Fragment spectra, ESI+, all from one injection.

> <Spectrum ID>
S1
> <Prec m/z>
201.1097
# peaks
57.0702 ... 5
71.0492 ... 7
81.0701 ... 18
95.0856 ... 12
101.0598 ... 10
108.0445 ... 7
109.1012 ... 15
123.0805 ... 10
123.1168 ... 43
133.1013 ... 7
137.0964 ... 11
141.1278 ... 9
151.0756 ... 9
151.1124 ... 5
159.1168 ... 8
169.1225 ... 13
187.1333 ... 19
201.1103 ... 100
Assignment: Best ion formula, uncertain: C8H18NaO4+. This spectrum alone may not be enough to confirm it. Observed at 1367 s.

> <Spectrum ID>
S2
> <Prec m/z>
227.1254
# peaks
69.0699 ... 11 "C5H9+ (C5H11NaO4 lost)"
81.0699 ... 5 "C6H9+ (C4H11NaO4 lost)"
83.0856 ... 7 "C6H11+ (C4H9NaO4 lost)"
90.9767 ... 4
95.0856 ... 10 "C7H11+ (C3H9NaO4 lost)"
97.0647 ... 4 "C6H9O+ (C4H11NaO3 lost)"
97.1012 ... 10 "C7H13+ (C3H7NaO4 lost)"
107.0857 ... 5 "C8H11+ (C2H9NaO4 lost)"
111.1169 ... 7 "C8H15+ (C2H5NaO4 lost)"
121.1012 ... 8 "C9H13+ (CH7NaO4 lost)"
135.1168 ... 6 "C10H15+ (H5NaO4 lost)"
149.1327 ... 6
153.1638 ... 3
167.1067 ... 5 "C10H15O2+ (H5NaO2 lost)"
167.1434 ... 4
177.1637 ... 20
195.1745 ... 18
227.1256 ... 100 "precursor"
Assignment: Ion C10H20NaO4+, likely [M+Na]+ of C10H20O4; structure open. (p = 0.86). Observed at 1392 s.

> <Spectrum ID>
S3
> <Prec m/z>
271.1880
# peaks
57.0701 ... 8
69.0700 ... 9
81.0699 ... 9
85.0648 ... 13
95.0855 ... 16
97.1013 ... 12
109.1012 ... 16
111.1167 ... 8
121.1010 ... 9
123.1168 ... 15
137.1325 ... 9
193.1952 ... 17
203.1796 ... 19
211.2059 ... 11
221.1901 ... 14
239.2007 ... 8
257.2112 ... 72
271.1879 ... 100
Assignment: Low-mass fragments fit 69.0700 C5H9+, 57.0701 C4H9+. Observed at 1379 s.

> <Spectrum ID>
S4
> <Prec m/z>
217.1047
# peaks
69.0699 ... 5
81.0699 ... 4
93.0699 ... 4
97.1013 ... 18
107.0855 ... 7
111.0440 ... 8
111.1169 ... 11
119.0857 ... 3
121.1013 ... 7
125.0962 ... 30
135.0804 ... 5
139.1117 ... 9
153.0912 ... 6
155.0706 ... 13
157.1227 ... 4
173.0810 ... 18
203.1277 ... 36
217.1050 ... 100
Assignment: Low-mass fragments fit 173.0810 C8H13O4+, 119.0857 C9H11+, 107.0855 C8H11+, 93.0699 C7H9+, 81.0699 C6H9+. Observed at 1374 s.

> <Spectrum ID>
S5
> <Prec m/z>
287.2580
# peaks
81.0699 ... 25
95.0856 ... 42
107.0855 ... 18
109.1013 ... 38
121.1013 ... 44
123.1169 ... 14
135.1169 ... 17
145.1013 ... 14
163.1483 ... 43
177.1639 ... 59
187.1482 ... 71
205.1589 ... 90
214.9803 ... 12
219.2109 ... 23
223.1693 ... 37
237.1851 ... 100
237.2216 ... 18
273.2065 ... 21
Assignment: Ion C17H35O3+, likely [M+H]+ of C17H34O3; structure open. Some main peaks are unassigned, so the spectrum may be mixed. Observed at 1388 s.

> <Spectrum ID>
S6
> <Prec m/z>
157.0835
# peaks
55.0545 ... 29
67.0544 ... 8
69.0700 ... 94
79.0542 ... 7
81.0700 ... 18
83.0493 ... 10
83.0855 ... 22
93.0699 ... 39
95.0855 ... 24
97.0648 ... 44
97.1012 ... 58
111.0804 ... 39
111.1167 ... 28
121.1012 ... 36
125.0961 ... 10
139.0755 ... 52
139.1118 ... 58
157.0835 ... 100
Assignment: Ion C6H14NaO3+, likely [M+Na]+ of C6H14O3; structure open. Observed at 1363 s.

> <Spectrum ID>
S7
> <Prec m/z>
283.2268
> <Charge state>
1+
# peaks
81.0700 ... 17 "C6H9+"
95.0856 ... 24 "C7H11+ (C10H20O3 lost)"
97.1013 ... 12 "C7H13+ (C10H18O3 lost)"
107.0855 ... 12 "C8H11+ (C9H20O3 lost)"
109.1012 ... 23 "C8H13+ (C9H18O3 lost)"
113.0962 ... 13 "C7H13O+ (C10H18O2 lost)"
121.1012 ... 20 "C9H13+ (C8H18O3 lost)"
123.1169 ... 10 "C9H15+ (C8H16O3 lost)"
125.0962 ... 66 "C8H13O+ (C9H18O2 lost)"
135.1169 ... 17 "C10H15+ (C7H16O3 lost)"
149.1325 ... 10 "C11H17+ (C6H14O3 lost)"
153.1272 ... 8 "C10H17O+ (C7H14O2 lost)"
155.1067 ... 16 "C9H15O2+ (C8H16O lost)"
205.1951 ... 18 "C15H25+ (C2H6O3 lost)"
215.1795 ... 12 "C16H23+ (CH8O3 lost)"
223.2058 ... 14 "C15H27O+ (C2H4O2 lost)"
233.1903 ... 21 "C16H25O+ (CH6O2 lost)"
251.2007 ... 100 "C16H27O2+ (CH4O lost)"
Assignment: Tentatively the lipid FA 16:2;O methyl ester (C17H30O3, [M+H]+). (p = 0.60). Observed at 1390 s.

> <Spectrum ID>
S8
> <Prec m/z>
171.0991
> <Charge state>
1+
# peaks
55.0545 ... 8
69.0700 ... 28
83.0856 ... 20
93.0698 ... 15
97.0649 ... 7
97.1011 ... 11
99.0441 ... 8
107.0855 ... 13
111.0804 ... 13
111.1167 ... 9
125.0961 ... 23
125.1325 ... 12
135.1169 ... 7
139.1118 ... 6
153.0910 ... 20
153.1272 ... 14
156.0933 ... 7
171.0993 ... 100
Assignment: Low-mass fragments fit 99.0441 C5H7O2+, 97.0649 C6H9O+. Observed at 1362 s.

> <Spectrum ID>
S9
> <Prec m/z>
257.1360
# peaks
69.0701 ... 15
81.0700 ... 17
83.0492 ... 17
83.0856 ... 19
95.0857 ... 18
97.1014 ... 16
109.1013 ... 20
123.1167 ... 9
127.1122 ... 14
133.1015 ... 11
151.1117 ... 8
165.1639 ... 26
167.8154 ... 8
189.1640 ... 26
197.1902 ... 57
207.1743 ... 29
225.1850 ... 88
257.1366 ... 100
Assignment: Low-mass fragments fit 133.1015 C10H13+, 127.1122 C8H15O+, 97.1014 C7H13+, 95.0857 C7H11+, 83.0856 C6H11+, 81.0700 C6H9+, 69.0701 C5H9+. Observed at 1393 s.

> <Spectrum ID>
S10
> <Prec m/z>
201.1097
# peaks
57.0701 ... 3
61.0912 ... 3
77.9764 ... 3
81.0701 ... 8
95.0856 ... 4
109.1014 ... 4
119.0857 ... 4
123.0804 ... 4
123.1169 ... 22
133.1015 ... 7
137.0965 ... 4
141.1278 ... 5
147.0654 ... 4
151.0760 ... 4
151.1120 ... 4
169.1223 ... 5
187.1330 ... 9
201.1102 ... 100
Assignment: Best ion formula, uncertain: C8H18NaO4+. This spectrum alone may not be enough to confirm it. Observed at 1387 s.

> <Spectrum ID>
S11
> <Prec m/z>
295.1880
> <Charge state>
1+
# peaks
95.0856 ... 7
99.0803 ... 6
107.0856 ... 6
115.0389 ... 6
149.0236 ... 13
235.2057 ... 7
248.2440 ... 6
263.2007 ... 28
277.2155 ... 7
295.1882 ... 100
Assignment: Best ion formula, uncertain: C15H28NaO4+. Another ion of the same compound would help confirm this. Observed at 1398 s.

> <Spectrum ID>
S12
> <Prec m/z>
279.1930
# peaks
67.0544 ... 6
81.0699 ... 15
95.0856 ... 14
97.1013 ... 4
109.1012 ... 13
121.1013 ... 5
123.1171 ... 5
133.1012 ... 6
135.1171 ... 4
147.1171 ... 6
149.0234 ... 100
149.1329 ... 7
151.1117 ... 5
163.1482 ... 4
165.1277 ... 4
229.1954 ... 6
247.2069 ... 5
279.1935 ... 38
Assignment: The ion is C15H28NaO3+. Another ion of the same compound would help confirm this. Observed at 1366 s.

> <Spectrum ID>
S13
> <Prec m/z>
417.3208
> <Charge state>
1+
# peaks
81.0699 ... 6 "C6H9+"
83.0856 ... 7 "C6H11+"
95.0855 ... 7 "C7H11+"
97.1013 ... 4 "C7H13+"
109.1013 ... 4 "C8H13+"
117.0546 ... 27 "C5H9O3+"
121.1014 ... 5 "C9H13+"
265.2526 ... 8 "C18H33O+ (C5H12O5 lost)"
339.2894 ... 17 "C21H39O3+ (C2H6O3 lost)"
381.2998 ... 100 "C23H41O4+ (2 H2O lost)"
399.3102 ... 5 "C23H43O5+ (H2O lost)"
Assignment: Best ion formula, uncertain: C23H45O6+. Observed at 1376 s.

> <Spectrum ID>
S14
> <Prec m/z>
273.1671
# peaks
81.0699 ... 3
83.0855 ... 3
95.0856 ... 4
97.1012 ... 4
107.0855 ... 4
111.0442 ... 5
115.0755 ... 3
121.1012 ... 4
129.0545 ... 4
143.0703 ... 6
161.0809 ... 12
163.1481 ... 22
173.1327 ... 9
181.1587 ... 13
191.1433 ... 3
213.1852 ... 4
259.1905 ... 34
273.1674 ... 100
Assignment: Low-mass fragments fit 173.1327 C13H17+, 163.1481 C12H19+, 121.1012 C9H13+, 107.0855 C8H11+, 97.1012 C7H13+, 95.0856 C7H11+, 83.0855 C6H11+, 81.0699 C6H9+. Observed at 1380 s.

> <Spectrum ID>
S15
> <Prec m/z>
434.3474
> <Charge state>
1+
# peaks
57.0338 ... 6 "C3H5O+"
95.0856 ... 6 "C7H11+"
117.0547 ... 39 "C5H9O3+"
265.2526 ... 7
339.2889 ... 23 "C21H39O3+ (C2H9NO3 lost)"
381.2998 ... 100 "C23H41O4+ (2 H2O + NH3 lost)"
399.3105 ... 4 "C23H43O5+ (H2O + NH3 lost)"
Assignment: Best ion formula, uncertain: C23H48NO6+. Observed at 1377 s.

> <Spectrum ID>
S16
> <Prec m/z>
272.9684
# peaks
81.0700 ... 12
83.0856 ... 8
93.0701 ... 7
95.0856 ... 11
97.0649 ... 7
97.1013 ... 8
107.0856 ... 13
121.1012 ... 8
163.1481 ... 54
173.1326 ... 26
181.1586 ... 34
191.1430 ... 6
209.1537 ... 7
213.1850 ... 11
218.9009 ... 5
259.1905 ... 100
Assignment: Unassigned. Observed at 1360 s.

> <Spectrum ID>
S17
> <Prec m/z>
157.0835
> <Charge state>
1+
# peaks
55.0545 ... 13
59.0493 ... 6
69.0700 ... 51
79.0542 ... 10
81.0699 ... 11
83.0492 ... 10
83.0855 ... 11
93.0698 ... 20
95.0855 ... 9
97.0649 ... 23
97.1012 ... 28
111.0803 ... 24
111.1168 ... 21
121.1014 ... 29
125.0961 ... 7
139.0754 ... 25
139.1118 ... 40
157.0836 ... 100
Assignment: Ion C6H14NaO3+, likely [M+Na]+ of C6H14O3; structure open. Observed at 1384 s.

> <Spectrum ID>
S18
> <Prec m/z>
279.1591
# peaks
57.0701 ... 7 "C4H9+"
95.0856 ... 7 "C7H11+ (C9H12O4 lost)"
121.1015 ... 5 "C9H13+ (C7H10O4 lost)"
149.0234 ... 100 "C8H5O3+ (C8H18O lost)"
167.0339 ... 6 "C8H7O4+ (C8H16 lost)"
204.1279 ... 5
205.0853 ... 5 "C12H13O3+ (C4H10O lost)"
216.9366 ... 8
216.9494 ... 9
223.1695 ... 5 "C14H23O2+ (C2O2 lost)"
261.1859 ... 4
279.1563 ... 13 "precursor"
Assignment: Ion C16H23O4+, likely [M+H]+ of C16H22O4; structure open. Class: Benzene and substituted derivatives. (p = 0.88). Observed at 1385 s.
Possible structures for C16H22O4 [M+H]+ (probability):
  Dibutyl phthalate, CCCCOC(=O)c1ccccc1C(=O)OCCCC 0.30
  Diisobutyl phthalate, CC(C)COC(=O)c1ccccc1C(=O)OCC(C)C 0.09
  Octyl hydrogen phthalate, CCCCCCCCOC(=O)c1ccccc1C(=O)O 0.09
  Butyl isobutyl phthalate, CCCCOC(=O)c1ccccc1C(=O)OCC(C)C 0.05
  none of these 0.47

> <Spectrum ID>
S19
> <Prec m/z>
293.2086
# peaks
67.0542 ... 3 "C5H7+"
81.0700 ... 9 "C6H9+"
91.8680 ... 4
95.0856 ... 7 "C7H11+ (C9H19NaO3 lost)"
101.0597 ... 10 "C5H9O2+ (C11H21NaO lost)"
109.1010 ... 7 "C8H13+ (C8H17NaO3 lost)"
145.1018 ... 4 "C11H13+ (C5H17NaO3 lost)"
149.0233 ... 7
163.0387 ... 7
293.2094 ... 100 "precursor"
Assignment: Best ion formula, uncertain: C16H30NaO3+. Another ion of the same compound would help confirm this. (p = 0.89). Observed at 1396 s.

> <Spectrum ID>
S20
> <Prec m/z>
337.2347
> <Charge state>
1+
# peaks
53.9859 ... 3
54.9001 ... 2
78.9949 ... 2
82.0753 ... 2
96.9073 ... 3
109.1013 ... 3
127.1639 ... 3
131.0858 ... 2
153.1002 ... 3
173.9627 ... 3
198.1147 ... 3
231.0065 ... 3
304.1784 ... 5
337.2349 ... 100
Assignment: The ion is C18H34NaO4+. Another ion of the same compound would help confirm this. Observed at 1381 s.

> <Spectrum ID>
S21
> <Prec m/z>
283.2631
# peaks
69.0701 ... 14 "C5H9+"
81.0699 ... 22 "C6H9+"
83.0855 ... 11 "C6H11+"
93.0700 ... 16 "C7H9+ (C11H26O2 lost)"
95.0856 ... 21 "C7H11+ (C11H24O2 lost)"
107.0855 ... 21 "C8H11+ (C10H24O2 lost)"
109.1013 ... 28 "C8H13+ (C10H22O2 lost)"
121.1012 ... 58 "C9H13+ (C9H22O2 lost)"
123.1168 ... 24 "C9H15+ (C9H20O2 lost)"
125.0960 ... 9 "C8H13O+ (C10H22O lost)"
135.1169 ... 44 "C10H15+ (C8H20O2 lost)"
139.1117 ... 31 "C9H15O+ (C9H20O lost)"
149.1324 ... 22 "C11H17+ (C7H18O2 lost)"
155.1069 ... 10 "C9H15O2+ (C9H20 lost)"
205.1952 ... 100 "C15H25+ (C3H10O2 lost)"
215.1794 ... 24
233.1901 ... 42
251.2005 ... 52
Assignment: Ion C18H35O2+, likely [M+H]+ of C18H34O2; structure open. (p = 0.82). Observed at 1396 s.

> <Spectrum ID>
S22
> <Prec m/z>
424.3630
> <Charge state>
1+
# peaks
57.0702 ... 16 "C4H9+"
71.0856 ... 22 "C5H11+"
85.1012 ... 16 "C6H13+"
89.0598 ... 100
99.1171 ... 5 "C7H15+"
107.0702 ... 7 "C4H11O3+"
113.1324 ... 5 "C8H17+"
133.0860 ... 62
151.0963 ... 5 "C6H15O4+"
169.1955 ... 4 "C12H25+"
177.1124 ... 16
216.1950 ... 5 "C12H26NO2+"
239.1491 ... 36 "C10H23O6+ (C12H27N lost)"
257.2473 ... 7
301.2733 ... 6
367.0581 ... 4
407.3062 ... 5
407.3363 ... 72 "C22H47O6+ (NH3 lost)"
Assignment: [M+NH4]+ of C22H46O6; probably Laureth-5, CCCCCCCCCCCCOCCOCCOCCOCCOCCO or a near isomer. Class: Organooxygen compounds. (p = 0.74). Observed at 1396 s.
Possible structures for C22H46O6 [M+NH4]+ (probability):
  Laureth-5, CCCCCCCCCCCCOCCOCCOCCOCCOCCO 0.74
  none of these 0.26

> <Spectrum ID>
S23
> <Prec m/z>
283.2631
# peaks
81.0699 ... 22 "C6H9+"
83.0854 ... 20 "C6H11+"
85.1011 ... 14 "C6H13+ (C12H22O2 lost)"
95.0856 ... 34 "C7H11+ (C11H24O2 lost)"
97.1012 ... 22 "C7H13+ (C11H22O2 lost)"
107.0854 ... 14 "C8H11+ (C10H24O2 lost)"
109.1012 ... 30 "C8H13+ (C10H22O2 lost)"
113.0961 ... 26 "C7H13O+ (C11H22O lost)"
121.1012 ... 28 "C9H13+ (C9H22O2 lost)"
123.1167 ... 18 "C9H15+ (C9H20O2 lost)"
125.0960 ... 24 "C8H13O+ (C10H22O lost)"
135.1169 ... 25 "C10H15+ (C8H20O2 lost)"
149.1325 ... 19 "C11H17+ (C7H18O2 lost)"
161.1328 ... 17
215.1797 ... 24
216.7979 ... 14
233.1902 ... 33
251.2005 ... 100
Assignment: Ion C18H35O2+, likely [M+H]+ of C18H34O2; structure open. (p = 0.83). Observed at 1369 s.

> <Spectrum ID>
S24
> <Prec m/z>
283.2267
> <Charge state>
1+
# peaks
81.0699 ... 16 "C6H9+"
83.0856 ... 13 "C6H11+"
85.1011 ... 14 "C6H13+ (C11H18O3 lost)"
95.0857 ... 27 "C7H11+ (C10H20O3 lost)"
97.1012 ... 20 "C7H13+ (C10H18O3 lost)"
107.0855 ... 14 "C8H11+ (C9H20O3 lost)"
109.1012 ... 32 "C8H13+ (C9H18O3 lost)"
113.0960 ... 23 "C7H13O+ (C10H18O2 lost)"
121.1012 ... 28 "C9H13+ (C8H18O3 lost)"
123.1169 ... 13 "C9H15+ (C8H16O3 lost)"
125.0961 ... 31 "C8H13O+ (C9H18O2 lost)"
135.1168 ... 18 "C10H15+ (C7H16O3 lost)"
149.1324 ... 15 "C11H17+ (C6H14O3 lost)"
161.1326 ... 17
215.1797 ... 21 "C16H23+ (CH8O3 lost)"
233.1898 ... 27 "C16H25O+ (CH6O2 lost)"
251.2006 ... 100 "C16H27O2+ (CH4O lost)"
283.2254 ... 22 "precursor"
Assignment: Tentatively the lipid FA 16:2;O methyl ester (C17H30O3, [M+H]+). (p = 0.80). Observed at 1369 s.

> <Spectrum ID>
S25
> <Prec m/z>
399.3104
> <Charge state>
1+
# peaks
57.0338 ... 8 "C3H5O+"
57.0701 ... 10 "C4H9+"
69.0701 ... 13 "C5H9+"
81.0700 ... 15 "C6H9+"
83.0856 ... 17 "C6H11+"
95.0854 ... 23 "C7H11+"
97.1013 ... 17 "C7H13+"
109.1013 ... 11 "C8H13+"
117.0546 ... 75 "C5H9O3+"
121.1013 ... 12 "C9H13+"
123.1167 ... 9 "C9H15+"
135.1170 ... 14 "C10H15+"
149.1326 ... 10 "C11H17+"
247.2421 ... 12 "C18H31+ (C5H12O5 lost)"
265.2529 ... 21 "C18H33O+ (C5H10O4 lost)"
339.2893 ... 44 "C21H39O3+ (C2H4O2 lost)"
381.2997 ... 100 "C23H41O4+ (H2O lost)"
399.3088 ... 33 "precursor"
Assignment: Best ion formula, uncertain: C23H43O5+. Observed at 1375 s.

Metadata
Source given for the study: environmental samples
Preparation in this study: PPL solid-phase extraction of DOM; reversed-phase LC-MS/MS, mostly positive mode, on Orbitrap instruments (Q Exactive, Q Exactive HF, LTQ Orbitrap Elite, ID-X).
Sample: material: algae extract 15% in marine DOM; extract: PPL solid-phase extraction; method: laboratory 24
Dataset: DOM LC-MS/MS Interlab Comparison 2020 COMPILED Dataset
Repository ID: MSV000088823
